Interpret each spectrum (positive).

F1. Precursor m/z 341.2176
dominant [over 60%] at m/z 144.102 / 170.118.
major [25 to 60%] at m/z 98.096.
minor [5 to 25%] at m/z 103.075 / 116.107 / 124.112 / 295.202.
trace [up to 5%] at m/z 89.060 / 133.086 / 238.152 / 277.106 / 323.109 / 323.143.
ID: The ion is C15H33O8+. This scan alone may not settle the call. Much of the strong signal is not assigned to this ion. tR 4.0 min.

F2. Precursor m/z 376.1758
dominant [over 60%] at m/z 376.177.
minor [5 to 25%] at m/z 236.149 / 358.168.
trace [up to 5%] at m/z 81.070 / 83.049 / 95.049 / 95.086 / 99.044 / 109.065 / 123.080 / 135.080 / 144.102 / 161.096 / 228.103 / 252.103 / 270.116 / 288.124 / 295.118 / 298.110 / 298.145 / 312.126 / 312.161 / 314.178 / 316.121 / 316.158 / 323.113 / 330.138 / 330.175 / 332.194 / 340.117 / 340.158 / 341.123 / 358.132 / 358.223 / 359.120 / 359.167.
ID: By mass alone: 144.102 C7H14NO2+, 135.080 C9H11O+, 123.080 C8H11O+, 109.065 C7H9O+, 99.044 C5H7O2+, 95.086 C7H11+, 95.049 C6H7O+, 83.049 C5H7O+, 81.070 C6H9+. tR 4.0 min.

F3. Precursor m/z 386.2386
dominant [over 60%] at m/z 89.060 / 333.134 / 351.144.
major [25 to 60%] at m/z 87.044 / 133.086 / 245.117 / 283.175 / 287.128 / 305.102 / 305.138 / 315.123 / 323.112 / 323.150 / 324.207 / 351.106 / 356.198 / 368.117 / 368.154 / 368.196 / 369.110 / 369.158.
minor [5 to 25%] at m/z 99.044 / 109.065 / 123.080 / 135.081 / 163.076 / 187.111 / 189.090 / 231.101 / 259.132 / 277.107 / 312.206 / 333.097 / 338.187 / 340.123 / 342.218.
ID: The ion is C16H36NO9+. This scan alone may not settle the call. tR 4.1 min.

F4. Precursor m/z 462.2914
dominant [over 60%] at m/z 87.044 [C4H7O2+].
major [25 to 60%] at m/z 89.060 [C4H9O2+] / 131.070 [C6H11O3+] / 133.086 [C6H13O3+].
minor [5 to 25%] at m/z 95.049 [C6H7O+] / 103.075 [C5H11O2+] / 113.060 [C6H9O2+] / 121.086 / 175.097 [C8H15O4+] / 177.113 [C8H17O4+] / 195.123 [C8H19O5+] / 207.122 [C9H19O5+] / 219.122 [C10H19O5+] / 236.149 [C10H22NO5+] / 239.149 [C10H23O6+] / 444.174.
trace [up to 5%] at m/z 97.065 [C6H9O+] / 107.086 [C8H11+] / 111.044 / 123.080 [C8H11O+] / 135.080 / 149.060 [C9H9O2+] / 151.075 [C9H11O2+] / 163.075 / 201.091 [C13H13O2+] / 220.134 [C13H18NO2+] / 381.117 / 398.123 / 398.166 / 409.150 / 416.179 / 426.161 / 427.120 / 427.163 / 444.123 / 445.155.
ID: Best ion formula, uncertain: C19H44NO11+. (p = 0.51). tR 4.1 min.

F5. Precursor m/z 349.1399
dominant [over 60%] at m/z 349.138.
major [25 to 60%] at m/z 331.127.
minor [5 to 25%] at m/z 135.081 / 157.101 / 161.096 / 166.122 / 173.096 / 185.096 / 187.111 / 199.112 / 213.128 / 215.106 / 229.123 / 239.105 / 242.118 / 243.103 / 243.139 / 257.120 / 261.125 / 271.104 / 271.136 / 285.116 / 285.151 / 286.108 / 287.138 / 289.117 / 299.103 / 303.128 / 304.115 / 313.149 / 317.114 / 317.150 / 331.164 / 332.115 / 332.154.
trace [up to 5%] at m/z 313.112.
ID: Best ion formula, uncertain: C17H21N2O6+. tR 4.1 min.

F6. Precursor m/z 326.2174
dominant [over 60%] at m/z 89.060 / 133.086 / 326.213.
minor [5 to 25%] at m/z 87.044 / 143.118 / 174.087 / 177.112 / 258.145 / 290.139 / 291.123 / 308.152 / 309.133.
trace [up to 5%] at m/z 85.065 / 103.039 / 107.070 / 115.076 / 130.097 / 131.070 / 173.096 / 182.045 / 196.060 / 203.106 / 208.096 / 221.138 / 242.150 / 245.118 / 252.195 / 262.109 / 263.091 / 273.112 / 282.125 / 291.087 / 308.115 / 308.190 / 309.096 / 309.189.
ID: Candidate ion formulas, none certain: C14H32NO7+ (score 0.49, explains 50%). By mass alone: 174.087 C6H12N3O3+, 143.118 C7H15N2O+, 133.086 C6H13O3+, 89.060 C4H9O2+, 87.044 C4H7O2+. tR 4.1 min.

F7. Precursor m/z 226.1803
dominant [over 60%] at m/z 226.180 [precursor].
minor [5 to 25%] at m/z 166.159 [C11H20N+].
trace [up to 5%] at m/z 81.070 / 93.070 / 105.070 / 107.086 / 124.076 / 128.071 [C6H10NO2+] / 138.091 / 148.075 / 152.070 / 153.055 / 162.054 / 162.091 / 166.085 / 180.101 / 180.174 [C12H22N+] / 194.081 / 208.061 / 208.096 / 209.081 / 209.116 / 210.993.
ID: Best ion formula, uncertain: C13H24NO2+. (p = 0.64). tR 4.1 min.

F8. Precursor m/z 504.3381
dominant [over 60%] at m/z 89.060 [C4H9O2+] / 133.086 [C6H13O3+].
major [25 to 60%] at m/z 177.113 [C8H17O4+] / 459.279 [C20H43O11+].
minor [5 to 25%] at m/z 84.081 / 85.029 [C4H5O2+] / 86.097 / 87.044 [C4H7O2+] / 95.049 [C6H7O+] / 97.065 [C6H9O+] / 99.044 [C5H7O2+] / 101.060 [C5H9O2+] / 103.039 [C4H7O3+] / 109.065 [C7H9O+] / 111.044 [C6H7O2+] / 113.060 [C6H9O2+] / 123.080 [C8H11O+] / 125.060 [C7H9O2+] / 135.081 [C9H11O+] / 139.039 [C7H7O3+] / 139.075 [C8H11O2+] / 141.055 [C7H9O3+] / 143.071 [C7H11O3+] / 147.065 [C6H11O4+] / 149.096 [C10H13O+] / 151.076 [C9H11O2+] / 161.096 [C11H13O+] / 177.091 [C11H13O2+] / 204.124 / 219.100 / 236.149 [C10H22NO5+] / 423.128 / 447.344 / 468.184 / 486.137 / 486.198.
ID: Ion C22H50NO11+, likely [M+NH4]+ of C22H46O11; structure open. This scan alone may not settle the call. (p = 0.90). tR 4.1 min.

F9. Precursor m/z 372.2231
dominant [over 60%] at m/z 87.044 [C4H7O2+].
major [25 to 60%] at m/z 89.060 [C4H9O2+] / 131.070 [C6H11O3+] / 133.086 [C6H13O3+].
minor [5 to 25%] at m/z 103.075 [C5H11O2+] / 113.060 [C6H9O2+] / 117.055 [C5H9O3+] / 175.097 [C8H15O4+] / 177.112 [C8H17O4+] / 219.123 / 307.175 [C14H27O7+] / 337.128 / 354.134.
trace [up to 5%] at m/z 95.049 / 99.044 / 107.070 [C4H11O3+] / 117.091 / 121.086 / 161.081 / 201.112 / 207.123 / 209.138 [C9H21O5+] / 273.112 / 291.123 / 295.176 / 309.133 / 313.186 [C13H29O8+] / 319.117 / 326.141 / 354.173 / 355.137 / 355.201.
ID: Ion C15H34NO9+, likely [M+NH4]+ of C15H30O9; structure open. (p = 0.86). tR 4.1 min.
Structure candidates for C15H30O9 [M+NH4]+, most likely first: O=C(O)CCOCCOCCOCCOCCOCCOCCO 12% | CC(=O)OCCOCCOCCOCCOCCOCCOCO (in silico) 5% | CC(=O)OCOCCOCCOCCOCCOCCOCCO (in silico) 4% | something else 79%

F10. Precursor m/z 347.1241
dominant [over 60%] at m/z 347.124 [precursor].
major [25 to 60%] at m/z 301.118 [C16H17N2O4+] / 315.079.
minor [5 to 25%] at m/z 137.060 [C8H9O2+] / 138.055 [C7H8NO2+] / 164.071 [C9H10NO2+] / 166.050 [C8H8NO3+] / 182.081 [C9H12NO3+] / 226.086 [C14H12NO2+] / 240.102 [C15H14NO2+] / 241.098 [C14H13N2O2+] / 268.097 [C16H14NO3+] / 269.094 / 283.107 [C16H15N2O3+] / 286.107 [C16H16NO4+] / 287.103 [C15H15N2O4+] / 311.102 [C17H15N2O4+] / 319.129 [C16H19N2O5+] / 329.112 [C17H17N2O5+] / 329.149.
trace [up to 5%] at m/z 92.049 [C6H6N+] / 120.044 [C7H6NO+] / 149.060 [C9H9O2+] / 194.027 / 198.091 [C13H12NO+] / 227.084 / 255.112 [C15H15N2O2+] / 256.097 [C15H14NO3+] / 258.112 [C15H16NO3+] / 259.109 / 267.113 [C16H15N2O2+] / 284.092 [C16H14NO4+] / 299.091 / 301.153 / 303.171 / 315.131.
ID: Best ion formula, uncertain: C17H19N2O6+. (p = 0.86). tR 4.1 min.

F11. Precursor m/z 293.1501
dominant [over 60%] at m/z 293.151 [precursor].
minor [5 to 25%] at m/z 192.102 [C11H14NO2+] / 261.123 [C14H17N2O3+] / 275.101 / 275.139 [C15H19N2O3+] / 275.177.
trace [up to 5%] at m/z 81.070 [C6H9+] / 95.086 [C7H11+] / 107.086 [C8H11+] / 109.065 [C7H9O+] / 119.085 [C9H11+] / 121.101 / 124.076 [C7H10NO+] / 147.081 [C10H11O+] / 152.071 [C8H10NO2+] / 159.080 [C11H11O+] / 159.117 [C12H15+] / 161.096 [C11H13O+] / 164.107 [C10H14NO+] / 173.096 [C12H13O+] / 177.090 [C11H13O2+] / 187.073 / 187.111 / 191.120 / 201.090 / 201.126 / 215.107 [C14H15O2+] / 219.113 [C12H15N2O2+] / 229.086 [C14H13O3+] / 229.123 / 233.129 [C13H17N2O2+] / 247.097 [C14H15O4+] / 247.145 [C14H19N2O2+] / 248.127 / 261.088 / 276.123 [C15H18NO4+].
ID: Ion C15H21N2O4+, likely [M+H]+ of C15H20N2O4; structure open. (p = 0.81). tR 4.2 min.
Structure candidates for C15H20N2O4 [M+H]+, most likely first: Fusarochromanone, CC1(C)CC(=O)c2c(ccc(C(=O)CC(N)CO)c2N)O1 20% | something else 80%

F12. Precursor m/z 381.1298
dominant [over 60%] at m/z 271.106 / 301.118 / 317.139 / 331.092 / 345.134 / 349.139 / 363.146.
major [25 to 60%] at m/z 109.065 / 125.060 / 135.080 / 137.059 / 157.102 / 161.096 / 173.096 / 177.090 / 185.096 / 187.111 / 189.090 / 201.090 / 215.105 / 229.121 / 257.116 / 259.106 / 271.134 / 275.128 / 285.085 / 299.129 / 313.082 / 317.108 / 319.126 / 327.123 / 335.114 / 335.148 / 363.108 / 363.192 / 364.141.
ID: The ion is C17H21N2O8+. This scan alone may not settle the call. tR 4.2 min.

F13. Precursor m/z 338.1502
dominant [over 60%] at m/z 338.150 [precursor].
minor [5 to 25%] at m/z 265.097 [C16H13N2O2+] / 266.105 [C16H14N2O2+•] / 293.092 [C17H13N2O3+].
trace [up to 5%] at m/z 83.049 [C5H7O+] / 154.050 [C7H8NO3+] / 168.065 / 216.102 / 221.108 [C15H13N2+] / 274.108 / 274.145 / 278.140 / 292.157 / 302.140 / 303.125 / 306.135 / 320.114 / 320.150 / 320.189 / 321.135.
ID: [M+H]+ of C19H19N3O3; probably Zolpidem carboxylic acid, Cc1ccc2nc(-c3ccc(C(=O)O)cc3)c(CC(=O)N(C)C)n2c1 or a near isomer. Class: Azoles. (p = 0.89). tR 4.2 min.
Structure candidates for C19H19N3O3 [M+H]+, most likely first: Zolpidem carboxylic acid, Cc1ccc2nc(-c3ccc(C(=O)O)cc3)c(CC(=O)N(C)C)n2c1 18% | Cc1ccc(-c2nc3ccc(C(=O)O)cn3c2CC(=O)N(C)C)cc1 15% | something else 67%

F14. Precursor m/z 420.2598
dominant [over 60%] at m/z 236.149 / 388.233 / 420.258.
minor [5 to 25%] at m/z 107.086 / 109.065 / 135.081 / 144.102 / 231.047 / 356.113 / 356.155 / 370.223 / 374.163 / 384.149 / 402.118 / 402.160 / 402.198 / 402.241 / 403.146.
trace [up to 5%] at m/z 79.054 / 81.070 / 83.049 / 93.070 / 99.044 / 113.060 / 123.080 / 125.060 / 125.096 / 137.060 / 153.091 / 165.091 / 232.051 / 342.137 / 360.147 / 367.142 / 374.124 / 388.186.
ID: Candidate ion formulas, none certain: C20H38NO8+ (score 0.36, explains 55%). Precursor loses CH4O to 388.233. By mass alone: 144.102 C7H14NO2+, 135.081 C9H11O+, 109.065 C7H9O+, 107.086 C8H11+. tR 4.2 min.

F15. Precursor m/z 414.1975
dominant [over 60%] at m/z 99.044 [C5H7O2+] / 125.060 [C7H9O2+].
major [25 to 60%] at m/z 75.044 [C3H7O2+].
minor [5 to 25%] at m/z 97.065 [C6H9O+] / 101.060 [C5H9O2+] / 113.060 [C6H9O2+] / 115.075 [C6H11O2+] / 129.091 [C7H13O2+] / 145.086 [C7H13O3+] / 157.086 [C8H13O3+] / 189.110 / 315.116 / 333.125 / 351.135 / 361.119 / 379.128 / 397.138.
trace [up to 5%] at m/z 85.065 [C5H9O+] / 86.096 / 111.044 / 189.089 / 245.118 / 273.107 / 287.122 / 291.116 / 305.132 / 315.153 / 319.110 / 343.109 / 343.149 / 351.099 / 361.158 / 379.090 / 379.171 / 396.099 / 397.095.
ID: Ion C16H32NO11+, likely [M+NH4]+ of C16H28O11; structure open. (p = 0.76). tR 4.2 min.

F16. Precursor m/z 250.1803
dominant [over 60%] at m/z 232.170 [C15H22NO+] / 250.181 [precursor].
major [25 to 60%] at m/z 107.049 [C7H7O+] / 133.065 [C9H9O+] / 201.127 [C14H17O+].
minor [5 to 25%] at m/z 145.065 / 159.080 / 190.085 / 204.100 / 204.137 [C13H18NO+] / 218.081 / 232.061 / 232.095 / 232.133.
trace [up to 5%] at m/z 81.070 / 95.085 / 105.070 / 107.086 / 116.071 / 121.065 / 129.091 / 134.059 / 137.096 [C9H13O+] / 148.075 / 155.106 / 162.090 / 176.069 / 176.105 / 180.102 [C10H14NO2+] / 188.105 / 189.102 / 190.048 / 190.123 / 204.064 / 218.118 / 222.111.
ID: Tentatively N,O-Didesvenlafaxine, CNCC(c1ccc(O)cc1)C1(O)CCCCC1 (C15H23NO2, [M+H]+). (p = 0.57). tR 4.2 min.
Structure candidates for C15H23NO2 [M+H]+, most likely first: N,O-Didesvenlafaxine, CNCC(c1ccc(O)cc1)C1(O)CCCCC1 57% | something else 43%

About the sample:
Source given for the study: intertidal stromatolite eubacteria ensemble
Acquired on: Q Exactive
Material: pool water (dissolved organic matter)
Extract: methanol (100%)
Method: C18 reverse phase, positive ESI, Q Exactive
Site: S2
Setting: stromatolite barrage pool
Data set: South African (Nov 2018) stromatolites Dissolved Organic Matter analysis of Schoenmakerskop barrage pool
